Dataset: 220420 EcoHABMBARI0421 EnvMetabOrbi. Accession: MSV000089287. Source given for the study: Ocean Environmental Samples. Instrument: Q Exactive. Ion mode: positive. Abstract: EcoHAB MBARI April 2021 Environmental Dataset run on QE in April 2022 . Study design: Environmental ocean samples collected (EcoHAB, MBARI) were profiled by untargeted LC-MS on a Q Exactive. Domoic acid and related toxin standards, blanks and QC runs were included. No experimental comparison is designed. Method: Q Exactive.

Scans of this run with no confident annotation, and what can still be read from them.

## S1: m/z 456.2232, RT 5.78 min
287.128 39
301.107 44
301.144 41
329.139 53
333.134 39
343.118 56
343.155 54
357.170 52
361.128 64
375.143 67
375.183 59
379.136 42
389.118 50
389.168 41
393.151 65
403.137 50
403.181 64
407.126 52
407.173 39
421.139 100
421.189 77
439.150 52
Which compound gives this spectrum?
Main product ions: 375.143 C20H23O7+, 361.128 C19H21O7+, 343.118 C19H19O6+. The ion is C22H34NO9+.

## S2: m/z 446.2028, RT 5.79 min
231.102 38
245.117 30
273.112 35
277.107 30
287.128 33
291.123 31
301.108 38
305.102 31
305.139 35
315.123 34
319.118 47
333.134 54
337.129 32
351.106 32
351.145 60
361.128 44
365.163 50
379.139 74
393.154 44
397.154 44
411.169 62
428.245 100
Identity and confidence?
Assigned ions: 379.139 C19H23O8+, 351.145 C18H23O7+, 333.134 C18H21O6+, 319.118 C17H19O6+. C20H32NO10+; most likely C20H28O10 as [M+NH4]+. No structure assigned. Estimated probability 0.89.

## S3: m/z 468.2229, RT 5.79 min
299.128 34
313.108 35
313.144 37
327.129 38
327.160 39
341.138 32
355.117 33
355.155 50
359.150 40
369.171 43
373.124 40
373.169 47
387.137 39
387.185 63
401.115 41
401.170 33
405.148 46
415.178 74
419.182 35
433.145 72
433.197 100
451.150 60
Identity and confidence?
Peaks explained: 369.171 C22H25O5+, 359.150 C20H23O6+, 355.155 C21H23O5+, 355.117 C20H19O6+, 341.138 C20H21O5+, 327.160 C20H23O4+. The ion is C23H34NO9+. Much of the strong signal is not assigned to this ion.

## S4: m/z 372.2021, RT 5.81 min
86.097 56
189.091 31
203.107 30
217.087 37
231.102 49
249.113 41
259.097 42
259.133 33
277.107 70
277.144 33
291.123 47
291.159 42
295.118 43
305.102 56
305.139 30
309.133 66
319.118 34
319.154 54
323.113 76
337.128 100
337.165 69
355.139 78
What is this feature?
Losses from the precursor: H2O + NH3 to 337.165. Main product ions: 337.165 C18H25O6+, 277.107 C15H17O5+. The ion is C18H30NO7+. Estimated probability 0.97.

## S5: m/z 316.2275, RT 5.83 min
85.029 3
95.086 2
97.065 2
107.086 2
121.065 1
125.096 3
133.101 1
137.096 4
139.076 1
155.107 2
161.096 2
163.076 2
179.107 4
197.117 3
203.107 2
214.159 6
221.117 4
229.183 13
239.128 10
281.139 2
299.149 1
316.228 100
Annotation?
Tentative composition C20H30NO2+. Estimated probability 0.54.

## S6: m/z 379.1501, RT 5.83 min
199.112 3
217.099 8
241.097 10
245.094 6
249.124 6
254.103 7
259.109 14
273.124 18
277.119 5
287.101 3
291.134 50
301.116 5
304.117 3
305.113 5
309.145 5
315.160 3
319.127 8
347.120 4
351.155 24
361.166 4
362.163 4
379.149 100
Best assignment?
Losses from the precursor: CO to 351.155. Peaks explained: 351.155 C17H23N2O6+, 291.134 C15H19N2O4+, 273.124 C15H17N2O3+. Tentative composition C18H23N2O7+. Estimated probability 0.89.

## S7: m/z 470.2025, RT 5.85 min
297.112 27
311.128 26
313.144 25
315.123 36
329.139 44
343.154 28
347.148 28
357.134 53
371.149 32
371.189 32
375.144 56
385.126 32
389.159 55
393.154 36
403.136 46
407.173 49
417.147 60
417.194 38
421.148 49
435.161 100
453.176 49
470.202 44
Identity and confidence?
Losses from the precursor: NH3 to 453.176. Assigned ions: 453.176 C22H29O10+, 375.144 C20H23O7+, 357.134 C20H21O6+, 329.139 C19H21O5+. The ion is C22H32NO10+. Estimated probability 1.00.

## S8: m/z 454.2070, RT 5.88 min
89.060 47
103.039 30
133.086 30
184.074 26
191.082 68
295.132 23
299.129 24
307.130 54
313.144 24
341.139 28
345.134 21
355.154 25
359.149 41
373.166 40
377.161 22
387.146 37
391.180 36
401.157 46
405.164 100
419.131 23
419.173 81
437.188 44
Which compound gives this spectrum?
The ion is C22H32NO9+. This scan alone may not settle the call.

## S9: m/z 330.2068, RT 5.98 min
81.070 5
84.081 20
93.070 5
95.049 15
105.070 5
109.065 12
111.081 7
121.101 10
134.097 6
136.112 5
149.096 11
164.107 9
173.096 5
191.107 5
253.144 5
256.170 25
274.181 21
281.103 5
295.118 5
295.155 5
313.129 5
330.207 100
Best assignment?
Tentative composition C20H28NO3+. Estimated probability 0.77.

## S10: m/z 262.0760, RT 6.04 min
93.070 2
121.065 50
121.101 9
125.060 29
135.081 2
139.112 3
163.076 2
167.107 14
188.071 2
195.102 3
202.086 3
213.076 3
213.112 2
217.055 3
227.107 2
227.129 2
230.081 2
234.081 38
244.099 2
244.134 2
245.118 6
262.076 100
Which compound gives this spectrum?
Losses from the precursor: CO to 234.081. Fragments with one fitting formula: 125.060 C7H9O2+, 121.101 C9H13+, 121.065 C8H9O+. No formula scored well. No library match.

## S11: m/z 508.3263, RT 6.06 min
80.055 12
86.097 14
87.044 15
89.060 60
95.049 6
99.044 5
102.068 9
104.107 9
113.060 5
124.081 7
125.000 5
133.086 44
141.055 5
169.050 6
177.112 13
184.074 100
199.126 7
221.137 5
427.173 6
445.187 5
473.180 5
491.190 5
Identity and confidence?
Fragments with one fitting formula: 133.086 C6H13O3+, 104.107 C5H14NO+, 89.060 C4H9O2+, 87.044 C4H7O2+, 86.097 C5H12N+. Often a marker: 133.086 (polyethylene glycol unit), 89.060 (polyethylene glycol unit); isomers are possible. Tentative formulas, best first: C28H46NO7+ (72% of fragment height). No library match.

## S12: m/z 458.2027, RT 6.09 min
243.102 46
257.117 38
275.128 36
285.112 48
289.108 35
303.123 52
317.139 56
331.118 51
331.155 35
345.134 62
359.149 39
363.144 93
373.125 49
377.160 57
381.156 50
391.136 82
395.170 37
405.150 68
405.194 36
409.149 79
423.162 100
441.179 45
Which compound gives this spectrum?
The ion is C21H32NO10+. Estimated probability 1.00.

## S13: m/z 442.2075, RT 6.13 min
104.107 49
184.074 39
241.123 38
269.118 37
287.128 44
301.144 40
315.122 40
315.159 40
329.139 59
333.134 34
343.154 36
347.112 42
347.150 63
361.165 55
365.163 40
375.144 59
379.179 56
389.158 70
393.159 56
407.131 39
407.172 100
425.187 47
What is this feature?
Fragments with one fitting formula: 104.107 C5H14NO+. Often a marker: 104.107 (choline); isomers are possible. No formula scored well. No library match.

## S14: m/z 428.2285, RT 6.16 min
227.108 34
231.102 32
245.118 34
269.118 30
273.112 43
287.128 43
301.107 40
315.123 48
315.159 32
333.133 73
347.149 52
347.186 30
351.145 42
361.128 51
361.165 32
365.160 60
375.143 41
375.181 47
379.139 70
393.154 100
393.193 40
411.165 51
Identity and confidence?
Assigned ions: 375.181 C21H27O6+, 365.160 C19H25O7+, 351.145 C18H23O7+, 347.149 C19H23O6+, 333.133 C18H21O6+, 315.123 C18H19O5+. C21H34NO8+; most likely C21H30O8 as [M+NH4]+. No structure assigned. Estimated probability 0.95.

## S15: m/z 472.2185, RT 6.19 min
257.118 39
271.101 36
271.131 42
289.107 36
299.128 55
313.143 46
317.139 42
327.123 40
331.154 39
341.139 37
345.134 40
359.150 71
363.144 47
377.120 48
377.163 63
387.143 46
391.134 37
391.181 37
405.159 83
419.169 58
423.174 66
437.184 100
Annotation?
Fragment formulas: 419.169 C22H27O8+, 387.143 C21H23O7+, 363.144 C19H23O7+, 359.150 C20H23O6+, 327.123 C19H19O5+, 313.143 C19H21O4+. C22H34NO10+; most likely C22H30O10 as [M+NH4]+. No structure assigned. Estimated probability 0.94.

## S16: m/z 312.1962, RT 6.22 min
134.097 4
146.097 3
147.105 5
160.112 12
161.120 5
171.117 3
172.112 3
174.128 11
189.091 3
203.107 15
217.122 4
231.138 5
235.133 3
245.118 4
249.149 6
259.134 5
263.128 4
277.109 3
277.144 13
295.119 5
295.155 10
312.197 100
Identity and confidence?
Fragments with one fitting formula: 174.128 C12H16N+, 172.112 C12H14N+, 160.112 C11H14N+, 146.097 C10H12N+, 134.097 C9H12N+. No formula scored well. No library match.

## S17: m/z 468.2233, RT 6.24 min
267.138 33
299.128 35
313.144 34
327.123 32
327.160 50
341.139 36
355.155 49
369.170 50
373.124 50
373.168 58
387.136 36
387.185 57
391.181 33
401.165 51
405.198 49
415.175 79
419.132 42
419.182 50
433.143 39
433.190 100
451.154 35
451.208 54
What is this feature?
C23H34NO9+; most likely C23H30O9 as [M+NH4]+. No structure assigned.

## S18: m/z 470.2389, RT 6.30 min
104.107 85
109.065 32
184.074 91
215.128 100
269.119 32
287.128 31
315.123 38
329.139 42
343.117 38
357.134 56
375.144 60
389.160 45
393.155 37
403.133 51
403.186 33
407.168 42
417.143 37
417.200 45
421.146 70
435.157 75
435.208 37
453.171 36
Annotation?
Fragments with one fitting formula: 109.065 C7H9O+, 104.107 C5H14NO+. Often a marker: 104.107 (choline); isomers are possible. Tentative formulas, best first: C23H36NO9+ (49% of fragment height). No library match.

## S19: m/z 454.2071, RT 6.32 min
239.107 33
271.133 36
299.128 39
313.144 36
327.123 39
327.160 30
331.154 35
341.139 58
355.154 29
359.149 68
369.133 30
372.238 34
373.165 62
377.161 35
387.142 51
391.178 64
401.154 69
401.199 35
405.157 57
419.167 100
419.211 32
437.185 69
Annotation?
C22H32NO9+; most likely C22H28O9 as [M+NH4]+. No structure assigned. This scan alone may not settle the call. Estimated probability 0.92.

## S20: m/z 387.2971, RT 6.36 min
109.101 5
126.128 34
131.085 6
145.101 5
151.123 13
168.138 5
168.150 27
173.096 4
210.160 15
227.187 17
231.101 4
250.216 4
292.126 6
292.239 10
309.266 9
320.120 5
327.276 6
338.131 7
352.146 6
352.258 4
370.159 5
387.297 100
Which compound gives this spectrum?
Losses from the precursor: C2H4O2 to 327.276. Fragments with one fitting formula: 168.150 C9H18N3+, 151.123 C9H15N2+, 145.101 C11H13+, 131.085 C10H11+, 126.128 C8H16N+. Tentative formulas, best first: C19H39N4O4+ (73% of fragment height). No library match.

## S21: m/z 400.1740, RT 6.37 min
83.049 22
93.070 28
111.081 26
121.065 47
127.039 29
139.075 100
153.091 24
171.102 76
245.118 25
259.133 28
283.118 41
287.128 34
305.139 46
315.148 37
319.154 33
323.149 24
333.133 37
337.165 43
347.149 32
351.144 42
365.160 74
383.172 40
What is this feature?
Tentative composition C20H27NNaO6+. This ion alone may not settle the call. Estimated probability 0.63.

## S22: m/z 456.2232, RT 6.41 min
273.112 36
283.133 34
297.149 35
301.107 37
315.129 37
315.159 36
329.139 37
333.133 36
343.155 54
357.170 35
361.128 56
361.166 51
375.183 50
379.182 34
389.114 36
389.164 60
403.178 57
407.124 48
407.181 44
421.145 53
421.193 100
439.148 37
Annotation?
Peaks explained: 361.166 C20H25O6+, 361.128 C19H21O7+, 343.155 C20H23O5+. C22H34NO9+; most likely C22H30O9 as [M+NH4]+. No structure assigned.
